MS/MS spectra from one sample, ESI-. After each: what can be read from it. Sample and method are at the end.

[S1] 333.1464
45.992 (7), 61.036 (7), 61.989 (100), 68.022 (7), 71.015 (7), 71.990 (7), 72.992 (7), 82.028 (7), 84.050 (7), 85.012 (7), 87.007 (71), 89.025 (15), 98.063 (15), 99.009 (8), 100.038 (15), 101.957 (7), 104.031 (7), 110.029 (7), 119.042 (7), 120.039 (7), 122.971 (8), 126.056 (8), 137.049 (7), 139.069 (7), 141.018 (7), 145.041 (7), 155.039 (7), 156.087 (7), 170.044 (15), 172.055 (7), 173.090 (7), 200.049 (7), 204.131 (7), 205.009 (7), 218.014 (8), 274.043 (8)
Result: By mass alone: 98.063 C5H8NO-, 89.025 C3H5O3-, 72.992 C2HO3-, 71.015 C3H3O2-. Eluted at 5.3 min.

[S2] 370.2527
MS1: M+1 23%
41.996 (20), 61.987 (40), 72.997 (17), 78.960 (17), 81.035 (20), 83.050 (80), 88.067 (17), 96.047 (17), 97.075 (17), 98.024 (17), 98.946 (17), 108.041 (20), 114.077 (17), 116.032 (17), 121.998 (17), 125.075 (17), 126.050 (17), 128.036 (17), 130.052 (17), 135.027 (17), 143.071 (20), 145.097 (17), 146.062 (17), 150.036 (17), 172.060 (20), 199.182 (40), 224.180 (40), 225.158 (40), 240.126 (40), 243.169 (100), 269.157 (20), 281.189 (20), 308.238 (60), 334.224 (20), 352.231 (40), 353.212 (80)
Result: By mass alone: 130.052 C5H8NO3-, 96.047 C5H6NO-. Eluted at 5.2 min.

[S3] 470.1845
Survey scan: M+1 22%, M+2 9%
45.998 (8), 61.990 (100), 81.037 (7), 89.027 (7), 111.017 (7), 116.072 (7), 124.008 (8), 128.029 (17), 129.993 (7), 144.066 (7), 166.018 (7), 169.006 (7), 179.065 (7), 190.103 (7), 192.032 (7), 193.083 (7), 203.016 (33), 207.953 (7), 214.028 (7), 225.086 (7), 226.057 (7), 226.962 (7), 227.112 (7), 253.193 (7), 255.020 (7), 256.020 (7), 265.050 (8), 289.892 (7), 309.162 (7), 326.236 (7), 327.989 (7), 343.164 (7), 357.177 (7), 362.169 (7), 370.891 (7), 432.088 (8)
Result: By mass alone: 116.072 C5H10NO2-, 81.037 C5H5O-. Eluted at 5.2 min.

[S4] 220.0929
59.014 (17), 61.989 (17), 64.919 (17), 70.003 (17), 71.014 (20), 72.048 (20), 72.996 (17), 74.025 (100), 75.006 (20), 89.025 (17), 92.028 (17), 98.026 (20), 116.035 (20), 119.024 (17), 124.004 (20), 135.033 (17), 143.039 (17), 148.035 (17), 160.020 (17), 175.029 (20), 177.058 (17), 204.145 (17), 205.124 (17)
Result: By mass alone: 89.025 C3H5O3-, 74.025 C2H4NO2-, 71.014 C3H3O2-, 59.014 C2H3O2-. Eluted at 5.3 min.

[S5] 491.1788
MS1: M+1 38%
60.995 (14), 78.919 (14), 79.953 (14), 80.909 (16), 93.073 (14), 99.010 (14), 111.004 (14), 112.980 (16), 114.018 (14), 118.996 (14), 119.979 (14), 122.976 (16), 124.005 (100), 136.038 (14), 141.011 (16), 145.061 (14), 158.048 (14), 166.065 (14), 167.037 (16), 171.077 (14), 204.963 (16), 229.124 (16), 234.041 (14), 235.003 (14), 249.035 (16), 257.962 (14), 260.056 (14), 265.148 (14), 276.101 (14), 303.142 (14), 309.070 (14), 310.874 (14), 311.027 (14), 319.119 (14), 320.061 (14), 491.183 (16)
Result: By mass alone: 145.061 C5H9N2O3-, 99.010 C4H3O3-, 93.073 C7H9-. Eluted at 5.3 min.

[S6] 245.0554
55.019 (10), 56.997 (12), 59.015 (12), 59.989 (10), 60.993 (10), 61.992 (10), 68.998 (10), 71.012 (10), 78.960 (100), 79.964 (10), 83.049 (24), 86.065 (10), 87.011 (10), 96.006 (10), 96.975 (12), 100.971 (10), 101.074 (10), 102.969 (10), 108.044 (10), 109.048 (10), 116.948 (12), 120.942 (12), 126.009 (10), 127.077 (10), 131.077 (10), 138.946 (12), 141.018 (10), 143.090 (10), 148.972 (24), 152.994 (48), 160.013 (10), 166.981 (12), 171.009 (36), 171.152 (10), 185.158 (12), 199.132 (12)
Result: Formula candidates: C7H10ClN6O2-, score 0.09. By mass alone: 101.074 C4H9N2O-, 59.015 C2H3O2-, 56.997 C2HO2-, 55.019 C3H3O-. Eluted at 5.3 min.

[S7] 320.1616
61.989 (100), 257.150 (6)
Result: Formula candidates: C16H22N3O4-, score 0.16. Eluted at 5.4 min.

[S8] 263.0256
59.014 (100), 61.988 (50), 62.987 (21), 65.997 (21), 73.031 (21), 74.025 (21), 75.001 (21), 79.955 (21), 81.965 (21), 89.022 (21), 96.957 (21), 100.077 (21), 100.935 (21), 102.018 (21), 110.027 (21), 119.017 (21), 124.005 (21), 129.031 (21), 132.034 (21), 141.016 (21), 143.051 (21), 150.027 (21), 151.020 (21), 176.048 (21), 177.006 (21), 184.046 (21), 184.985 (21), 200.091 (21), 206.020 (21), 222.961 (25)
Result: By mass alone: 73.031 C3H5O2-, 59.014 C2H3O2-. Eluted at 5.4 min.

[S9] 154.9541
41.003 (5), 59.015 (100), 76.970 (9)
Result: Unknown. Eluted at 5.3 min.

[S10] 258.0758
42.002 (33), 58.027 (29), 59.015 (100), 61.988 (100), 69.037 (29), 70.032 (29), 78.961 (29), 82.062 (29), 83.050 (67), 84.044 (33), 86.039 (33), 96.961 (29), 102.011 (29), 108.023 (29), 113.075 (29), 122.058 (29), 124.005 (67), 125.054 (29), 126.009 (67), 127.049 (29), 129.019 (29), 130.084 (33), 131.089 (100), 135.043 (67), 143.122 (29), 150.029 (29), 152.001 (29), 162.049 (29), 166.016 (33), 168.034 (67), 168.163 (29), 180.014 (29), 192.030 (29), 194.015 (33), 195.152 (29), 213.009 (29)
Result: Tentative composition C14H12NO4-. Some main peaks are unassigned, so the spectrum may be mixed. Eluted at 5.2 min.

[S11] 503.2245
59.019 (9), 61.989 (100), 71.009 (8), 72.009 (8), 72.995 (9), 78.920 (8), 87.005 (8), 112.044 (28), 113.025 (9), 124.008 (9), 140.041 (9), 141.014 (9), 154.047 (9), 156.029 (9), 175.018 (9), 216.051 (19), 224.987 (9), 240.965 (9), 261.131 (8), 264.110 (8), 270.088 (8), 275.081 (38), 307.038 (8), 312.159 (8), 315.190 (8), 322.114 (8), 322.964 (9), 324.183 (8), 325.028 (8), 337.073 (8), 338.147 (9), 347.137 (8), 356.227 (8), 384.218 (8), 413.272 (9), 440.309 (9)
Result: By mass alone: 72.995 C2HO3-, 72.009 C2H2NO2-. Eluted at 5.3 min.

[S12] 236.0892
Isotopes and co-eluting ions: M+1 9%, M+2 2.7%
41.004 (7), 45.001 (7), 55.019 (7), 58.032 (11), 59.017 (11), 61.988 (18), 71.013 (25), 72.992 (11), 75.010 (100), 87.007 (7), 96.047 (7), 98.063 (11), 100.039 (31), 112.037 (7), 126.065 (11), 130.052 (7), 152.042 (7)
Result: By mass alone: 75.010 C2H3O3-, 72.992 C2HO3-, 55.019 C3H3O-, 41.004 C2HO-. Eluted at 5.4 min.

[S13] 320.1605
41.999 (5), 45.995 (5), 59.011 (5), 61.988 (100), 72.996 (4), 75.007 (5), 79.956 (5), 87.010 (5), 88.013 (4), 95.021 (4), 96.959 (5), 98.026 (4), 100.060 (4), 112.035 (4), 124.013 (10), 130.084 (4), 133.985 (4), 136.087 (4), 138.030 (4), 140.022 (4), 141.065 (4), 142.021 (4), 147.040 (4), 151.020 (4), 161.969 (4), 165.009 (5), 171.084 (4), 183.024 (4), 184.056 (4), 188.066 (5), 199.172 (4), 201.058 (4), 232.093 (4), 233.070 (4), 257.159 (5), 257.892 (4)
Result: Formula candidates: C16H22N3O4-, score 0.37. By mass alone: 87.010 C3H3O3-. Eluted at 5.3 min.

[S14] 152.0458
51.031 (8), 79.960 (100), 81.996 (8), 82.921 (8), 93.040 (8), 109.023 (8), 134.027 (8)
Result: Tentative composition C6H6N3O2-. Some main peaks are unassigned, so the spectrum may be mixed. Eluted at 5.4 min.

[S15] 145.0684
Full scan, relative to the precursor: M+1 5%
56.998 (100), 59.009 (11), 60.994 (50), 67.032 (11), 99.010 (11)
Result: No confident match or formula. Eluted at 5.3 min.

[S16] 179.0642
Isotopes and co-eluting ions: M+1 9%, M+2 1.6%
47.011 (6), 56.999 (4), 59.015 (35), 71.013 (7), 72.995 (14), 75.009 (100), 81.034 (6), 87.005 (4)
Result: Not annotated. Eluted at 5.2 min.

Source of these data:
Species: Haliotis discus hannai
Mass spectrometer: ABI Sciex 5600 TripleTOF
Material: hepatopancreas
Acclimation: 30 °C for 62 days
Method: negative ion mode, HILIC
Treatment: 31 °C acute heat for 3 hours
Run details: chromatography: HILIC; Acquity UPLC BEH Amide (100 x 2.1mm, 1.7µm); heat exposure: group H exposure to 31°C for 3hours
Study: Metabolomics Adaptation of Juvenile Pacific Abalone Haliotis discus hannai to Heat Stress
